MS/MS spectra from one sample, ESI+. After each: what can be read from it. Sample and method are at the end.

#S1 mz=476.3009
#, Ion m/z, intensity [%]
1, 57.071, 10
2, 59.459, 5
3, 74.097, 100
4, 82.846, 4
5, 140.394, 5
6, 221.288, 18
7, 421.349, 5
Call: Best ion formula, uncertain: C27H42NO6+. Retention time: 8.6 min.
Assigned peaks: 74.097 = C4H12N+ | 57.071 = C4H9+

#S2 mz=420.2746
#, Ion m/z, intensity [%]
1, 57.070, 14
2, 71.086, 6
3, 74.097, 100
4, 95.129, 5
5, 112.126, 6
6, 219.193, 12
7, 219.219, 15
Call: Best ion formula, uncertain: C24H38NO5+. A better scan would help confirm this. Retention time: 8.6 min.
Assigned peaks: 74.097 = C4H12N+ | 71.086 = C5H11+ | 57.070 = C4H9+

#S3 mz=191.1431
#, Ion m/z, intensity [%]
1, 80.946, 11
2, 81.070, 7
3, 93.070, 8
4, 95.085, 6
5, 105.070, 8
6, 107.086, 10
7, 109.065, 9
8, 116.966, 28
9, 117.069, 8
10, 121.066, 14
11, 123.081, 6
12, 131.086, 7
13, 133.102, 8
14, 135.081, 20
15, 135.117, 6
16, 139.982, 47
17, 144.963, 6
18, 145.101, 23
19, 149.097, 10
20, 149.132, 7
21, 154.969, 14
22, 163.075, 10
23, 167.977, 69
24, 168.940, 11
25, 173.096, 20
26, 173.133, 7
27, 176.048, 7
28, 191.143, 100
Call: Ion formula C13H19O+; adduct and structure open. Retention time: 8.5 min.

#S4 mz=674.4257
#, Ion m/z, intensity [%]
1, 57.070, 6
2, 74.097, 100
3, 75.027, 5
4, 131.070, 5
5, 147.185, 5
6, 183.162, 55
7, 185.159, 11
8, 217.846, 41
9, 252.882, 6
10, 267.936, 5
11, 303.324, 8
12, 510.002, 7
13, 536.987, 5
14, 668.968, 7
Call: By mass alone: 131.070 C6H11O3+, 74.097 C4H12N+, 57.070 C4H9+. Retention time: 8.4 min.

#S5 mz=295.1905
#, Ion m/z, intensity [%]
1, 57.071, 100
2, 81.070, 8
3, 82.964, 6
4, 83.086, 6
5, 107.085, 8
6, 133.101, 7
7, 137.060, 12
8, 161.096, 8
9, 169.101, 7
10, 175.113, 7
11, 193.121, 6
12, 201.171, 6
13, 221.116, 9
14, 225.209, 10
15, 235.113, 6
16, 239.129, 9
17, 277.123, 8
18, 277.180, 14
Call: [M+H]+ of C17H26O4; a weak lead is CC(C)(C)C1=CC(O)(CCC(=O)O)C=C(C(C)(C)C)C1=O or something close to it. Retention time: 8.5 min.
Assigned peaks: 277.180 = C17H25O3+ | 239.129 = C13H19O4+ | 175.113 = C12H15O+ | 161.096 = C11H13O+ | 137.060 = C8H9O2+ | 133.101 = C10H13+ | 107.085 = C8H11+ | 83.086 = C6H11+ | 81.070 = C6H9+ | 57.071 = C4H9+
Possible structures for C17H26O4 [M+H]+ (probability): CC(C)(C)C1=CC(O)(CCC(=O)O)C=C(C(C)(C)C)C1=O 24% | none of these 76%

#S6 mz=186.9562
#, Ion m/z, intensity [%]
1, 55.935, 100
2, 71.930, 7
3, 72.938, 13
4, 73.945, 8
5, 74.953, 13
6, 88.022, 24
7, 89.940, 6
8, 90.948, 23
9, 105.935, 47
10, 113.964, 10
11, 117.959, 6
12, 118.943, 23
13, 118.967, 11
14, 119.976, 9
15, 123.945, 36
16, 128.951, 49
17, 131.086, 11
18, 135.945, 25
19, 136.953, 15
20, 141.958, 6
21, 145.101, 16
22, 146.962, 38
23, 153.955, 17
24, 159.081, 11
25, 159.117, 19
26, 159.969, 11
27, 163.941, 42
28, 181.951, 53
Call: Likely inorganic or metal-containing ion. Retention time: 8.2 min.

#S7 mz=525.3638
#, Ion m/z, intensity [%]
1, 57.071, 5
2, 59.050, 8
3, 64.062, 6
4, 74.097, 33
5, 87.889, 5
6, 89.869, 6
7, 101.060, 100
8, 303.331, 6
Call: By mass alone: 101.060 C5H9O2+, 74.097 C4H12N+. Retention time: 8.7 min.

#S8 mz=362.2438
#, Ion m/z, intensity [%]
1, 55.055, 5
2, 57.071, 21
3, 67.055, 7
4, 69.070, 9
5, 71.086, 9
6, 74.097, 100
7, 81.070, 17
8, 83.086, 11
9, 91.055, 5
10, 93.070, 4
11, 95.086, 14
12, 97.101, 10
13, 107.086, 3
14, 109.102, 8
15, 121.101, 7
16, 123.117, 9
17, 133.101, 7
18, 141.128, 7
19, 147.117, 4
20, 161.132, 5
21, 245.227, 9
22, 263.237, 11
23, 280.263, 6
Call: Candidate ion formulas, none certain: C20H32N3O3+, score 0.68. The first would be C20H31N3O3 as [M+H]+. Under C20H32N3O3+: fragment formulas: 263.237 C18H31O+, 245.227 C18H29+, 161.132 C12H17+, 147.117 C11H15+, 141.128 C9H17O+, 133.101 C10H13+, 123.117 C9H15+, 121.101 C9H13+, 109.102 C8H13+, 97.101 C7H13+, 95.086 C7H11+, 93.070 C7H9+, 91.055 C7H7+, 83.086 C6H11+, 81.070 C6H9+, 74.097 C4H12N+, 71.086 C5H11+, 69.070 C5H9+, 67.055 C5H7+, 57.071 C4H9+, 55.055 C4H7+. Retention time: 8.4 min.

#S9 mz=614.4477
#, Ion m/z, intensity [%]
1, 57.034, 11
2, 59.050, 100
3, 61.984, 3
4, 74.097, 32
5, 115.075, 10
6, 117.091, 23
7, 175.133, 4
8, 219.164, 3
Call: Best ion formula, uncertain: C30H64NO11+. Likely class: Organooxygen compounds. Retention time: 8.6 min.
Assigned peaks: 117.091 = C6H13O2+ | 115.075 = C6H11O2+ | 59.050 = C3H7O+ | 57.034 = C3H5O+

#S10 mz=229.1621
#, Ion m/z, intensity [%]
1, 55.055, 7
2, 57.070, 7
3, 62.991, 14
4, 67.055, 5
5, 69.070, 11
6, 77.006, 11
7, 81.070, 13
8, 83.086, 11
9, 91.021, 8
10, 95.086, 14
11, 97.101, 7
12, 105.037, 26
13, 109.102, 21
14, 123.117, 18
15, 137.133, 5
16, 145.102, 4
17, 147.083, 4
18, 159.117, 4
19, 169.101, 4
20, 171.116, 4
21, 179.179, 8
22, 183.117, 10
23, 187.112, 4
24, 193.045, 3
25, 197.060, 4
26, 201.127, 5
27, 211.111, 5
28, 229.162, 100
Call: Best ion formula, uncertain: C13H25OS+. Retention time: 8.2 min.
Assigned peaks: 229.162 = C13H25OS+ (precursor) | 179.179 = C13H23+ | 137.133 = C10H17+ | 123.117 = C9H15+ | 109.102 = C8H13+ | 105.037 = C4H9OS+ | 97.101 = C7H13+ | 95.086 = C7H11+ | 91.021 = C3H7OS+ | 83.086 = C6H11+ | 81.070 = C6H9+ | 77.006 = C2H5OS+ | 69.070 = C5H9+ | 67.055 = C5H7+ | 62.991 = CH3OS+ | 57.070 = C4H9+ | 55.055 = C4H7+

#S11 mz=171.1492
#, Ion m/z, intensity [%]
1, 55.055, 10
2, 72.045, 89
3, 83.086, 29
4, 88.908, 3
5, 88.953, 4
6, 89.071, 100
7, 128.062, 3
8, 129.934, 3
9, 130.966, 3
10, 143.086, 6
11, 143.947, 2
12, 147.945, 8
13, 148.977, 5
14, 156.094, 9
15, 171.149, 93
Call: C9H19N2O+; most likely C9H18N2O as [M+H]+. No structure assigned. Retention time: 8.5 min.
Assigned peaks: 171.149 = C9H19N2O+ (precursor) | 89.071 = C3H9N2O+ | 83.086 = C6H11+ | 72.045 = C3H6NO+ | 55.055 = C4H7+
Possible structures for C9H18N2O [M+H]+ (probability): 3-Cyclohexyl-1,1-dimethylurea, CN(C)C(=O)NC1CCCCC1 14% | none of these 86%

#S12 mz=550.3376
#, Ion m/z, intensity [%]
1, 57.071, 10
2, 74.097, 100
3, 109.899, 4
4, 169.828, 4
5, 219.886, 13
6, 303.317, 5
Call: By mass alone: 74.097 C4H12N+, 57.071 C4H9+. Candidate ion formulas, none certain: C30H48NO8+, score 0.48. Retention time: 8.4 min.

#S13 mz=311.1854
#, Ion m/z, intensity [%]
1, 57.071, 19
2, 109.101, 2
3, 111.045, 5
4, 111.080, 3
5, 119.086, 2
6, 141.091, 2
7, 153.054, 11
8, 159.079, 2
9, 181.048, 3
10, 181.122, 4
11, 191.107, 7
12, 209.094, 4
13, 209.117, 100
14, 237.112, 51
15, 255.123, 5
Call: C17H27O5+; most likely C17H26O5 as [M+H]+. No structure assigned. A better scan would help confirm this. Retention time: 8.6 min.
Assigned peaks: 255.123 = C13H19O5+ | 237.112 = C13H17O4+ | 209.117 = C12H17O3+ | 191.107 = C12H15O2+ | 153.054 = C8H9O3+ | 111.045 = C6H7O2+ | 57.071 = C4H9+

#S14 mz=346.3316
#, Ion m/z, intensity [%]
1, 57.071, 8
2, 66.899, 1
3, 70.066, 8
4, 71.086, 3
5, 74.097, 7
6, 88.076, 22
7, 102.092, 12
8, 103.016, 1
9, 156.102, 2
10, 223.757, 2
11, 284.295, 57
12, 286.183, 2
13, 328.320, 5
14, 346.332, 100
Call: [M+H]+ of C20H43NO3; a weak lead is 2-[2-(2-hydroxyethoxy)ethyl-tetradecylamino]ethanol, CCCCCCCCCCCCCCN(CCO)CCOCCO or something close to it. Retention time: 8.2 min.
Assigned peaks: 346.332 = C20H44NO3+ (precursor) | 284.295 = C18H38NO+ | 102.092 = C5H12NO+ | 88.076 = C4H10NO+ | 74.097 = C4H12N+ | 71.086 = C5H11+ | 70.066 = C4H8N+ | 57.071 = C4H9+
Possible structures for C20H43NO3 [M+H]+ (probability): 2-[2-(2-hydroxyethoxy)ethyl-tetradecylamino]ethanol, CCCCCCCCCCCCCCN(CCO)CCOCCO 53% | none of these 47%

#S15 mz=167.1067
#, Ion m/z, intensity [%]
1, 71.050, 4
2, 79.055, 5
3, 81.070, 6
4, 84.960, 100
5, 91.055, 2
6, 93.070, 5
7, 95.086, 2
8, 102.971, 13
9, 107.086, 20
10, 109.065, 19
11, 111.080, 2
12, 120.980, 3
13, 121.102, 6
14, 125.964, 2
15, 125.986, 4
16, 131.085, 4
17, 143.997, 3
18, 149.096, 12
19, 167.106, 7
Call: C10H15O2+; most likely C10H14O2 as [M+H]+. No structure assigned. Some main peaks are unassigned, so the spectrum may be mixed. Retention time: 8.3 min.

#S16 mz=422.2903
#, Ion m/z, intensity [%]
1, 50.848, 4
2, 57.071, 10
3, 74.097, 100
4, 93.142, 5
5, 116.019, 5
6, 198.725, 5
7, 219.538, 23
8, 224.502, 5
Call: Best ion formula, uncertain: C24H40NO5+. Retention time: 8.5 min.
Assigned peaks: 74.097 = C4H12N+ | 57.071 = C4H9+

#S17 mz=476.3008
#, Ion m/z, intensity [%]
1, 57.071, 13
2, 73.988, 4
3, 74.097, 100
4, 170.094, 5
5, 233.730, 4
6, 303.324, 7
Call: Best ion formula, uncertain: C27H42NO6+. A better scan would help confirm this. Retention time: 8.2 min.
Assigned peaks: 74.097 = C4H12N+ | 73.988 = CNO3+ | 57.071 = C4H9+

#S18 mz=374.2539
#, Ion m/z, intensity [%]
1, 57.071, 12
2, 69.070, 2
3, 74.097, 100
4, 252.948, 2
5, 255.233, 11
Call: Best ion formula, uncertain: C19H36NO6+. Retention time: 8.7 min.
Assigned peaks: 255.233 = C16H31O2+ | 74.097 = C4H12N+ | 57.071 = C4H9+

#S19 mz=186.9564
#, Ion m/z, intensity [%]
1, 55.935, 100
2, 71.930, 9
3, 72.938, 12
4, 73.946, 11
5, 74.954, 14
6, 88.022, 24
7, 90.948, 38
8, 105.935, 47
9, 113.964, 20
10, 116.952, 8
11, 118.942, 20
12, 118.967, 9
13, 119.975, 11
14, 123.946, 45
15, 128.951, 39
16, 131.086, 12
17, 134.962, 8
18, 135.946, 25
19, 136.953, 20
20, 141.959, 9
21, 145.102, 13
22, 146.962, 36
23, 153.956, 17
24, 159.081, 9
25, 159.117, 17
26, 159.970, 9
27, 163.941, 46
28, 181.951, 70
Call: Likely inorganic or metal-containing ion. Retention time: 8.6 min.

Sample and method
Source given for the study: environmental samples
Mass spectrometer: Q Exactive
Material: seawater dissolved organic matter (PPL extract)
Setting: CTD cast seawater
Method: LC-MS/MS positive mode, Q Exactive
Data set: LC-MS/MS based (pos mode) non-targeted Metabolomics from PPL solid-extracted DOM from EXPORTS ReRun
Keywords: dom, EXPORTS, Marine Metabolomics
MassIVE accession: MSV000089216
